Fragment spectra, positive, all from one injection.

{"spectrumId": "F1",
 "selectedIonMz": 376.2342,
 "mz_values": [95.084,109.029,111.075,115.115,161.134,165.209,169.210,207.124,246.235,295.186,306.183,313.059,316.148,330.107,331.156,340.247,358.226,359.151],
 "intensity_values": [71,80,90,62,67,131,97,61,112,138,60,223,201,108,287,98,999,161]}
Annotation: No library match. No formula scored well. Low-mass fragments fit 161.134 C12H17+, 109.029 C6H5O2+. Eluted at 62 s.

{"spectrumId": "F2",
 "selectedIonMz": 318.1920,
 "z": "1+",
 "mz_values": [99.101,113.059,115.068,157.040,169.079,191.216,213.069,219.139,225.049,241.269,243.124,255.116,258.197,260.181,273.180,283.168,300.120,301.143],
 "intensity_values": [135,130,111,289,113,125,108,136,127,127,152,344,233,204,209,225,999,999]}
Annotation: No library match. No formula scored well. Eluted at 88 s.

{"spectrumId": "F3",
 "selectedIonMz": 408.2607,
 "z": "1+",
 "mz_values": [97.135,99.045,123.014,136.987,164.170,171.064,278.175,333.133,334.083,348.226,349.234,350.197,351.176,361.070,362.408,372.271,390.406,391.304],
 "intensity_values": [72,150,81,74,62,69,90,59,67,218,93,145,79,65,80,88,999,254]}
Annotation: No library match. No formula scored well. Eluted at 91 s.

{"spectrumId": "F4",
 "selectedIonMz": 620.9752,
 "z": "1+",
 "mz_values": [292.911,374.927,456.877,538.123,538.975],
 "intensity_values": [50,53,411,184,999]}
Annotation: Reads as inorganic or metal-containing ion. Eluted at 168 s.

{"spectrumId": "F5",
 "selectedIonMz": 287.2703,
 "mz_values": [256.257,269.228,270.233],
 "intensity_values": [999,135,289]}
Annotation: Ion formula C16H35N2O2+; adduct and structure open. A better scan would help confirm this. Some main peaks are unassigned, so the spectrum may be mixed. Eluted at 183 s.

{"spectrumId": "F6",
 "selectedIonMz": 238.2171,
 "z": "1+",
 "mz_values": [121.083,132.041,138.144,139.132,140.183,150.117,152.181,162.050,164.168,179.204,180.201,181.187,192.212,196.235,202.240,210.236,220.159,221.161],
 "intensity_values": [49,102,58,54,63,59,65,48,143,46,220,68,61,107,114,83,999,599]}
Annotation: Ion formula probably C15H28NO+. Another ion of the same compound would help confirm this. Some main peaks are unassigned, so the spectrum may be mixed. Eluted at 194 s.

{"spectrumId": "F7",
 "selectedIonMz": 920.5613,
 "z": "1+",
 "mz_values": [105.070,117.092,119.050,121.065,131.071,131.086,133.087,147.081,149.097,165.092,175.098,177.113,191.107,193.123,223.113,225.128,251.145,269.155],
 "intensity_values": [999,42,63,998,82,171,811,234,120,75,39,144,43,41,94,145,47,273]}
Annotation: Ion formula probably C46H82NO17+. Eluted at 220 s.
Assigned peaks: 105.070: C8H9+ | 117.092: C6H13O2+ | 119.050: C8H7O+ | 121.065: C8H9O+ | 131.071: C6H11O3+ | 131.086: C10H11+ | 133.087: C6H13O3+ | 147.081: C10H11O+ | 149.097: C10H13O+ | 165.092: C10H13O2+ | 177.113: C8H17O4+ | 191.107: C12H15O2+ | 193.123: C12H17O2+ | 223.113: C16H15O+ | 225.128: C16H17O+ | 251.145: C18H19O+ | 269.155: C18H21O2+

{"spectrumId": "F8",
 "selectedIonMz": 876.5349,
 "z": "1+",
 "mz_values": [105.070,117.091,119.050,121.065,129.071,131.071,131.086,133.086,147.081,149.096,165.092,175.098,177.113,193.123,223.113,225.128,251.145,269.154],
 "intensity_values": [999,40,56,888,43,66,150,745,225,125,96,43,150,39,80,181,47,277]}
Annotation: C44H78NO16+; most likely C44H74O16 as [M+NH4]+. No structure assigned. Eluted at 221 s.
Assigned peaks: 105.070: C8H9+ | 117.091: C6H13O2+ | 119.050: C8H7O+ | 121.065: C8H9O+ | 129.071: C10H9+ | 131.071: C6H11O3+ | 131.086: C10H11+ | 133.086: C6H13O3+ | 147.081: C10H11O+ | 149.096: C10H13O+ | 165.092: C10H13O2+ | 175.098: C8H15O4+ | 177.113: C8H17O4+ | 223.113: C16H15O+ | 225.128: C16H17O+ | 251.145: C18H19O+ | 269.154: C18H21O2+
Candidates for C44H74O16 [M+NH4]+, with the chance of each: OCCOCCOCCOCCOCCOCCOCCOCCOCCOCCOCCOCCOCCOCCOCCOc1ccc(CCc2ccccc2)cc1 (in silico): 0.06 | CC(c1ccccc1)c1ccc(OCCOCCOCCOCCOCCOCCOCCOCCOCCOCCOCCOCCOCCOCCOCCO)cc1 (in silico): 0.04 | other: 0.90

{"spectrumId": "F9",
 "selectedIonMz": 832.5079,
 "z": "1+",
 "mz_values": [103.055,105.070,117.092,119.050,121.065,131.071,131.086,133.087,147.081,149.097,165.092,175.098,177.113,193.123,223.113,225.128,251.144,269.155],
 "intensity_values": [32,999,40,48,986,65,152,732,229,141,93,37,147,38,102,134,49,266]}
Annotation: C42H74NO15+; most likely C42H70O15 as [M+NH4]+. No structure assigned. Eluted at 226 s.
Assigned peaks: 105.070: C8H9+ | 117.092: C6H13O2+ | 119.050: C8H7O+ | 121.065: C8H9O+ | 131.071: C6H11O3+ | 131.086: C10H11+ | 133.087: C6H13O3+ | 147.081: C10H11O+ | 149.097: C10H13O+ | 165.092: C10H13O2+ | 177.113: C8H17O4+ | 223.113: C16H15O+ | 225.128: C16H17O+ | 251.144: C18H19O+ | 269.155: C18H21O2+
Candidates for C42H70O15 [M+NH4]+, with the chance of each: OCCOCCOCCOCCOCCOCCOCCOCCOCCOCCOCCOCCOCCOCCOc1ccc(CCc2ccccc2)cc1 (in silico): 0.13 | CC(c1ccccc1)c1ccc(OCCOCCOCCOCCOCCOCCOCCOCCOCCOCCOCCOCCOCCOCCO)cc1 (in silico): 0.04 | other: 0.83

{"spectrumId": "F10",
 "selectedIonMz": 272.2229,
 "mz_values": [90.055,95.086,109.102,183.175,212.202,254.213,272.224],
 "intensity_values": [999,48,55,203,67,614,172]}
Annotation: [M+H]+ of C15H29NO3; a weak lead is 3-(dodecanoylamino)propanoic acid, CCCCCCCCCCCC(=O)NCCC(=O)O or something close to it. Likely class: Fatty Acyls. Eluted at 232 s.
Assigned peaks: 90.055: C3H8NO2+ | 95.086: C7H11+ | 109.102: C8H13+ | 183.175: C12H23O+ (loss of C3H7NO2) | 212.202: C13H26NO+ (loss of C2H4O2) | 254.213: C15H28NO2+ (loss of H2O) | 272.224: C15H30NO3+ precursor
Candidates for C15H29NO3 [M+H]+, with the chance of each: 3-(dodecanoylamino)propanoic acid, CCCCCCCCCCCC(=O)NCCC(=O)O: 0.70 | N-Dodecanoyl-N-methylglycine, CCCCCCCCCCCC(=O)N(C)CC(=O)O: 0.03 | other: 0.27

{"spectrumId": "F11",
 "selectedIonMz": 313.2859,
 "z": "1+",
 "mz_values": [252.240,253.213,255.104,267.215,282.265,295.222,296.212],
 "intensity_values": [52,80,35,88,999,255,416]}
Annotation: Ion formula probably C18H37N2O2+. Eluted at 235 s.

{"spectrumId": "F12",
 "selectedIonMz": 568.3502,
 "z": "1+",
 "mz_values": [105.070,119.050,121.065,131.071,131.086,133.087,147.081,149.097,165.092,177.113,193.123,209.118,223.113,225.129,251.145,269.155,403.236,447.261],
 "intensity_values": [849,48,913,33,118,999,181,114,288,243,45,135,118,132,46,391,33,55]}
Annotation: C30H50NO9+; most likely C30H46O9 as [M+NH4]+. No structure assigned. Eluted at 247 s.
Assigned peaks: 105.070: C8H9+ | 119.050: C8H7O+ | 121.065: C8H9O+ | 131.086: C10H11+ | 133.087: C6H13O3+ | 147.081: C10H11O+ | 149.097: C10H13O+ | 165.092: C10H13O2+ | 177.113: C8H17O4+ | 193.123: C12H17O2+ | 209.118: C12H17O3+ | 223.113: C16H15O+ | 225.129: C16H17O+ | 269.155: C18H21O2+ | 447.261: C22H39O9+
Candidates for C30H46O9 [M+NH4]+, with the chance of each: CC(c1ccccc1)c1ccc(OCCOCCOCCOCCOCCOCCOCCOCCO)cc1 (in silico): 0.10 | other: 0.90

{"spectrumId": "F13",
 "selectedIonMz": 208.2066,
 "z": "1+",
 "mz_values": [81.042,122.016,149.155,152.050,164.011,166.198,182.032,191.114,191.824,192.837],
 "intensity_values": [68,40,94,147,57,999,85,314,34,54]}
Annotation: Ion formula probably C14H26N+. A better scan would help confirm this. Some main peaks are unassigned, so the spectrum may be mixed. Eluted at 256 s.

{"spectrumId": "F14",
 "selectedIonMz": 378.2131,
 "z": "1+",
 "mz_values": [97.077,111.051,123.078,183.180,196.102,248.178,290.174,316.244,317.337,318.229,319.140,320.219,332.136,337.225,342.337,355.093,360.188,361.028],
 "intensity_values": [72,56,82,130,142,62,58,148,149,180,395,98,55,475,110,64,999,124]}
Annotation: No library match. No formula scored well. Losses from the precursor: C3H9N to 319.140. Low-mass fragments fit 97.077 C5H9N2+. Eluted at 275 s.

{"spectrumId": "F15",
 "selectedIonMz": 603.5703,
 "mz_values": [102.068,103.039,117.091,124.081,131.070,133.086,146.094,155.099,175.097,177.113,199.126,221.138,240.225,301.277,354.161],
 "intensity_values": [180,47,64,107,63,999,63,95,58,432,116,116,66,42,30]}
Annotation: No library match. Formula candidates: C35H75N2O5+ 0.14. Low-mass fragments fit 133.086 C6H13O3+, 117.091 C6H13O2+. Commonly read as 133.086 (polyethylene glycol unit), though other structures fit. Eluted at 300 s.

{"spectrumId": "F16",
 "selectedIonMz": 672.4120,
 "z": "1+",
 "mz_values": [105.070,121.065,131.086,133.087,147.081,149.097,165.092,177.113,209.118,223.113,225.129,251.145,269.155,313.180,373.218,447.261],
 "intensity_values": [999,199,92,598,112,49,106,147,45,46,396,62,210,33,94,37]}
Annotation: C38H58NO9+; most likely C38H54O9 as [M+NH4]+. No structure assigned. Eluted at 345 s.
Assigned peaks: 105.070: C8H9+ | 121.065: C8H9O+ | 131.086: C10H11+ | 147.081: C10H11O+ | 149.097: C10H13O+ | 165.092: C10H13O2+ | 209.118: C12H17O3+ | 223.113: C16H15O+ | 225.129: C16H17O+ | 251.145: C18H19O+ | 269.155: C18H21O2+
Candidates for C38H54O9 [M+NH4]+, with the chance of each: CC(OCCOCCOCCOCCOCCOCCOCCOCCOc1ccc(C(C)c2ccccc2)cc1)c1ccccc1 (in silico): 0.15 | other: 0.85

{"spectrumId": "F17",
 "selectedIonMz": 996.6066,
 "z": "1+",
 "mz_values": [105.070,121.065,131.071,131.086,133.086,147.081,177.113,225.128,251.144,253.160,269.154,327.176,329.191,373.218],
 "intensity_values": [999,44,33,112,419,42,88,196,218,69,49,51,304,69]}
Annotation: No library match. No formula scored well. Low-mass fragments fit 133.086 C6H13O3+, 131.086 C10H11+, 105.070 C8H9+. Commonly read as 133.086 (polyethylene glycol unit), though other structures fit. Eluted at 389 s.

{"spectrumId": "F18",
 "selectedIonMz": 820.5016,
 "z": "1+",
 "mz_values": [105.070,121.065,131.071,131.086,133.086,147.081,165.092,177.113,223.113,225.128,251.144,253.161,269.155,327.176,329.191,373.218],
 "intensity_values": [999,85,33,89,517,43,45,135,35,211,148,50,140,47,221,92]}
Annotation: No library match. No formula scored well. Low-mass fragments fit 133.086 C6H13O3+, 131.086 C10H11+, 121.065 C8H9O+, 105.070 C8H9+. Commonly read as 133.086 (polyethylene glycol unit), though other structures fit. Eluted at 405 s.

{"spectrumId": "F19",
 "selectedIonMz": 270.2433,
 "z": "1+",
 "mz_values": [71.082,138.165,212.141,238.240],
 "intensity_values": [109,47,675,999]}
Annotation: Ion formula probably C16H32NO2+. Some main peaks are unassigned, so the spectrum may be mixed. Eluted at 406 s.

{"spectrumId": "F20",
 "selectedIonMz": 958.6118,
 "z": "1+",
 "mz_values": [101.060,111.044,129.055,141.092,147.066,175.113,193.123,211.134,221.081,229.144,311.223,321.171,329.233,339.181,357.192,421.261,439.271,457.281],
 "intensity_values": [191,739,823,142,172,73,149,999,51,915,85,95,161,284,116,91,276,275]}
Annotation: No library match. No formula scored well. Low-mass fragments fit 141.092 C8H13O2+, 129.055 C6H9O3+, 111.044 C6H7O2+, 101.060 C5H9O2+. Eluted at 407 s.

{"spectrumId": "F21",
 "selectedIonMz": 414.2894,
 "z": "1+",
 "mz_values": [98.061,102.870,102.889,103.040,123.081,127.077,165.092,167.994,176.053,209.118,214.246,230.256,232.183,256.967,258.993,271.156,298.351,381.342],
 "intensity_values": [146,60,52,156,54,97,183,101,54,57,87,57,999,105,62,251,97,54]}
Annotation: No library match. No formula scored well. Low-mass fragments fit 165.092 C10H13O2+, 123.081 C8H11O+, 103.040 C4H7O3+, 98.061 C5H8NO+. Eluted at 423 s.

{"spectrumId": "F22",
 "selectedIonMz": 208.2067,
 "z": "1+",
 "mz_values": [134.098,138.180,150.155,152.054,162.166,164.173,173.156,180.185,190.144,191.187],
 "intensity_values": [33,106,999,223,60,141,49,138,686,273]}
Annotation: Ion formula probably C14H26N+. Some main peaks are unassigned, so the spectrum may be mixed. Eluted at 449 s.

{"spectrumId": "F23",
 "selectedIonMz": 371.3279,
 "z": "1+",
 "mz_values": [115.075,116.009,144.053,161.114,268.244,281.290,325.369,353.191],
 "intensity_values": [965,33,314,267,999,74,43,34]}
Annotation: Ion formula C21H43N2O3+; adduct and structure open. A better scan would help confirm this. Eluted at 511 s.

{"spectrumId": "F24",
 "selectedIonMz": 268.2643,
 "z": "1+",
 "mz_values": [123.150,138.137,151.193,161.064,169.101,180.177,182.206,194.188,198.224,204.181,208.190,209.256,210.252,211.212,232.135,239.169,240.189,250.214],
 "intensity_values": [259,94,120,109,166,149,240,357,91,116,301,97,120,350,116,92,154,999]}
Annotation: Ion formula probably C17H34NO+. Some main peaks are unassigned, so the spectrum may be mixed. Eluted at 522 s.

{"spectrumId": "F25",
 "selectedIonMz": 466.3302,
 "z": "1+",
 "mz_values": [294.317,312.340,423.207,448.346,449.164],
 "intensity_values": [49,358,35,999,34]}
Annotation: Ion formula probably C23H49NO6P+. Some main peaks are unassigned, so the spectrum may be mixed. Eluted at 631 s.

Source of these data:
Organism: Homo sapiens
Mass spectrometer: LTQ Orbitrap Velos
Sample: time: 24 h; strain: HEK293T-ACE2; treatment: SARS-CoV-2 infection (USA-WA1/2020); material: cells
Study: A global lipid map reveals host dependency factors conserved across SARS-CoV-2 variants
